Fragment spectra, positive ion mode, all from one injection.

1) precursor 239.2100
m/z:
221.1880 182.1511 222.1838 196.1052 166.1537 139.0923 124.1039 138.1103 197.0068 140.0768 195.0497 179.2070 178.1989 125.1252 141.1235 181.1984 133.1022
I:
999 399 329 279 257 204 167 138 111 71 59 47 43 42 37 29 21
Ion formula probably C14H27N2O+. A better scan would help confirm this. Much of the strong signal is not assigned to this ion. tR 73.8 min.

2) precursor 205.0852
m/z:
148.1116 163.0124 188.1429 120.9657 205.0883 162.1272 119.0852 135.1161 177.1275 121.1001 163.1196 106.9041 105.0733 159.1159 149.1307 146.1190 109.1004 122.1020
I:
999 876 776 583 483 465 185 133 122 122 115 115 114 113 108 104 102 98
Mass differences fit C3H2O3 to 119.0852. Fragments with one fitting formula: 119.0852 C9H11+. tR 76.5 min.

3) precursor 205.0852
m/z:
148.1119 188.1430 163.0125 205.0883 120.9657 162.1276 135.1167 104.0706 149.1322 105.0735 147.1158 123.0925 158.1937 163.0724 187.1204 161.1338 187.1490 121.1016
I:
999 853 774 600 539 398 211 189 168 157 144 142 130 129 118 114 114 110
Fragments with one fitting formula: 121.1016 C9H13+. tR 75.5 min.

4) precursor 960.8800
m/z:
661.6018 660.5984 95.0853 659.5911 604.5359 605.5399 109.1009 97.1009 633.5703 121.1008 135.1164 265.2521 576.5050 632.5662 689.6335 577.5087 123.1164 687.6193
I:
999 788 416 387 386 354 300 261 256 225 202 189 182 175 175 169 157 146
Fragments with one fitting formula: 135.1164 C10H15+, 123.1164 C9H15+, 121.1008 C9H13+, 109.1009 C8H13+, 97.1009 C7H13+, 95.0853 C7H11+. tR 72.9 min.

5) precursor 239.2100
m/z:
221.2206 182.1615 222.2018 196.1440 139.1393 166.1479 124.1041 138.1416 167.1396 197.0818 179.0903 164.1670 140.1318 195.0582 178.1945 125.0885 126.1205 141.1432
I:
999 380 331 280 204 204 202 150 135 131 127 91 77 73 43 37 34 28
Composition C14H27N2O+; not identified further. A better scan would help confirm this. Much of the strong signal is not assigned to this ion. tR 76.9 min.

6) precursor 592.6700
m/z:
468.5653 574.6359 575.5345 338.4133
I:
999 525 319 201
Likely inorganic or metal-containing ion. tR 74.4 min.

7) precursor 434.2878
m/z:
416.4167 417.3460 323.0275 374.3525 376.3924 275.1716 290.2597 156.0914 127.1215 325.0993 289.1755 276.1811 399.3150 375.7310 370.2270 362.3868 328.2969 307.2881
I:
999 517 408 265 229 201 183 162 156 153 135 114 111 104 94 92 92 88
Ion formula probably C25H40NO5+. Much of the strong signal is not assigned to this ion. tR 73.8 min.

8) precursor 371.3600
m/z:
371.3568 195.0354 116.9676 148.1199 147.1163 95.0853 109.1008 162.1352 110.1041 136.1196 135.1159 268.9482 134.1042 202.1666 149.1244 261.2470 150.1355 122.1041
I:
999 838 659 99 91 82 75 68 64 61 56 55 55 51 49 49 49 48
Fragments with one fitting formula: 147.1163 C11H15+, 135.1159 C10H15+, 109.1008 C8H13+, 95.0853 C7H11+. tR 73.6 min.

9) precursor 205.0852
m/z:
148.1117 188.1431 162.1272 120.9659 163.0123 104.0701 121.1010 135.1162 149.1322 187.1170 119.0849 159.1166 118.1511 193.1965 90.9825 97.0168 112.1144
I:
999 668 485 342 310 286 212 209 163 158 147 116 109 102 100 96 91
Mass differences fit C3H2O3 to 119.0849. Fragments with one fitting formula: 121.1010 C9H13+, 119.0849 C9H11+. tR 74.5 min.

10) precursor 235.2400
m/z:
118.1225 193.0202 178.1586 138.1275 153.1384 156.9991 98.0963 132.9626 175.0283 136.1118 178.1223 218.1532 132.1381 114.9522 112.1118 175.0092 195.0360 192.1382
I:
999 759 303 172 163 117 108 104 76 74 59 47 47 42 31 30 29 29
Possibly a dimer of the ion at 118.1225. tR 77.1 min.

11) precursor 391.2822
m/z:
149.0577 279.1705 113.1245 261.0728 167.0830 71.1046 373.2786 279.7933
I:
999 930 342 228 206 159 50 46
Ion formula probably C24H39O4+. A better scan would help confirm this. Much of the strong signal is not assigned to this ion. tR 73.4 min.

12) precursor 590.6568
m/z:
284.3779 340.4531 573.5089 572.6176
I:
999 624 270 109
Composition C41H84N+; not identified further. A better scan would help confirm this. tR 76.1 min.

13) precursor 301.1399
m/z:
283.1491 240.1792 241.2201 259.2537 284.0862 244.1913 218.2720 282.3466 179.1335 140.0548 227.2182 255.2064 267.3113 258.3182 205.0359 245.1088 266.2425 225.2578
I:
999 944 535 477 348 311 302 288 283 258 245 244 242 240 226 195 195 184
Ion formula probably C16H22NaO4+. Much of the strong signal is not assigned to this ion. tR 77.0 min.

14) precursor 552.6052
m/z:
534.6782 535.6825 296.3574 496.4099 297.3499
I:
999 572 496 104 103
Ion formula probably C37H78NO+. tR 76.3 min.

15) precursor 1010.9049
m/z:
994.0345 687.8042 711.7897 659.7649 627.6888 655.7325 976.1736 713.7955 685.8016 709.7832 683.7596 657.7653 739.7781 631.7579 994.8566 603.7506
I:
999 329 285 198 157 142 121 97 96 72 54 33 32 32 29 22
Ion formula probably C65H120NO6+. tR 73.1 min.

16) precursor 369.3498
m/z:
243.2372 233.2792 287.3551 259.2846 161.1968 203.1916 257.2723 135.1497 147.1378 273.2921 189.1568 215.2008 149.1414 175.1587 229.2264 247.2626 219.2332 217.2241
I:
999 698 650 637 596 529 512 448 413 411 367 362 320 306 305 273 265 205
Composition C27H45+; not identified further. A better scan would help confirm this. Much of the strong signal is not assigned to this ion. tR 73.2 min.

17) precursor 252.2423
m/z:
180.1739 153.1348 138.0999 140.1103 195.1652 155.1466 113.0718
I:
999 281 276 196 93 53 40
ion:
[C12H22N+ (loss of C3H8N2)] - - - - - -
C15H30N3+; most likely C15H29N3 as [M+H]+. No structure assigned. A better scan would help confirm this. tR 72.6 min.

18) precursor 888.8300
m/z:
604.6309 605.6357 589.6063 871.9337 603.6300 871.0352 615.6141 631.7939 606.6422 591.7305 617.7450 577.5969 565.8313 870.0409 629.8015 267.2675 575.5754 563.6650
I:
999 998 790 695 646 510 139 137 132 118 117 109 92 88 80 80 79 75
Ion formula probably C57H110NO5+. A better scan would help confirm this. tR 72.5 min.

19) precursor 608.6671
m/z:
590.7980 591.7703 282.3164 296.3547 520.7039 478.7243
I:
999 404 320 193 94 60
Ion formula probably C41H86NO+. tR 73.7 min.

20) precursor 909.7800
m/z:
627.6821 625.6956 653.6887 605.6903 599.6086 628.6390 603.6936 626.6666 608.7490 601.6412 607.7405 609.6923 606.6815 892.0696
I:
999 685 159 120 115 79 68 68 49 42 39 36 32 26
Ion formula probably C57H106NaO6+. Another ion of the same compound would help confirm this. tR 72.3 min.

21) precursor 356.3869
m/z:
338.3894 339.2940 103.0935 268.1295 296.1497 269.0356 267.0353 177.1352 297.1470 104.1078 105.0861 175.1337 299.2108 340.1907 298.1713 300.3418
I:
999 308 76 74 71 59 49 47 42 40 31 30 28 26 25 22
Ion formula probably C23H50NO+. A better scan would help confirm this. Much of the strong signal is not assigned to this ion. tR 75.8 min.

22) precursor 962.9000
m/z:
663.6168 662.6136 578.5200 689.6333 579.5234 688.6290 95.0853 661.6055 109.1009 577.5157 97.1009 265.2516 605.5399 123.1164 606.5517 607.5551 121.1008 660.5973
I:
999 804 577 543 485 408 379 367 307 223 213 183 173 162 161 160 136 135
Ion formula probably C61H118NO6+. The selected precursor is its M+2 isotope peak. tR 73.4 min.

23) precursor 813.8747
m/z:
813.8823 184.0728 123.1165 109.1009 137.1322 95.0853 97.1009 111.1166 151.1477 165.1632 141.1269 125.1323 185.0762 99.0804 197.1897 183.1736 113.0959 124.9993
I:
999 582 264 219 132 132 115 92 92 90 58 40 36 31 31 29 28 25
Fragments with one fitting formula: 165.1632 C12H21+, 151.1477 C11H19+, 137.1322 C10H17+, 125.1323 C9H17+, 123.1165 C9H15+, 111.1166 C8H15+, 109.1009 C8H13+, 99.0804 C6H11O+, 97.1009 C7H13+, 95.0853 C7H11+. tR 74.3 min.

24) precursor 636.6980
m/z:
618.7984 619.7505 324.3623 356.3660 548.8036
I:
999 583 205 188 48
Ion formula probably C43H90NO+. tR 76.3 min.

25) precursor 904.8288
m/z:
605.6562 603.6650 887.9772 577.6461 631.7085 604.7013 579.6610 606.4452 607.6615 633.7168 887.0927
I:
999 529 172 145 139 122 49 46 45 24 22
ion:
[C42H85O+] - - - [C45H91+] - - - - - -
Ion formula probably C57H110NO6+. tR 72.6 min.

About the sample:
Organism: Homo sapiens
Mass spectrometer: LTQ Orbitrap Velos
Extract: MPLEx chloroform/methanol, organic phase
Treatment: mock infection
Method: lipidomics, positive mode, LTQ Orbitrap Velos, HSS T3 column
Material: primary human airway epithelial cells
Time: 48 h
Dataset: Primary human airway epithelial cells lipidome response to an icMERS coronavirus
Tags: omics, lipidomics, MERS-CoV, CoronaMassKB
